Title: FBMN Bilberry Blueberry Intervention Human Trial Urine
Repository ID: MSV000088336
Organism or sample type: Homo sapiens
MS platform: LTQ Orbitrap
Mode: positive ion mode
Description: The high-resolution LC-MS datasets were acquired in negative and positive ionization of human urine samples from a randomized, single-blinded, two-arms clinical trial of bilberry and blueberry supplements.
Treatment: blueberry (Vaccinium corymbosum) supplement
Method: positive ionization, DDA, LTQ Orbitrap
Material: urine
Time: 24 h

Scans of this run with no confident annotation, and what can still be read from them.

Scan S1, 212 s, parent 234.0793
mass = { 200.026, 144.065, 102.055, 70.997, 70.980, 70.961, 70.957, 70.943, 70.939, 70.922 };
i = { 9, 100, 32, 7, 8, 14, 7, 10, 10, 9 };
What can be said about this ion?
Ion C9H16NO4S+, likely [M+H]+ of C9H15NO4S; structure open.
Peak formulas, by exact mass: 102.055 = C4H8NO2+ (C5H8O2S lost); 144.065 = C6H10NO3+ (C3H6OS lost)

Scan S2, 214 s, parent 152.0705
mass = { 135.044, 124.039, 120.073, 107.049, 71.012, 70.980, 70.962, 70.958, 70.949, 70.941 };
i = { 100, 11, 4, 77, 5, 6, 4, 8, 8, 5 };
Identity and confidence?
Ion C8H10NO2+, likely [M+H]+ of C8H9NO2; structure open.
Chance of each structure for C8H9NO2 [M+H]+: 4-(Aminomethyl)benzoic acid, NCc1ccc(C(=O)O)cc1, p=0.24; something else, p=0.76
Peak formulas, by exact mass: 71.012 = C3H3O2+ (C5H7N lost); 107.049 = C7H7O+ (CH3NO lost); 124.039 = C6H6NO2+ (C2H4 lost); 135.044 = C8H7O2+ (NH3 lost)

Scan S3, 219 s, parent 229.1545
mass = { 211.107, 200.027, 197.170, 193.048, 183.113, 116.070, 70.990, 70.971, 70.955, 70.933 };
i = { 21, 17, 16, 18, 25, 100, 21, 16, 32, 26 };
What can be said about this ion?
Ion C11H21N2O3+, likely [M+H]+ of C11H20N2O3; structure open. Much of the strong signal is not assigned to this ion.
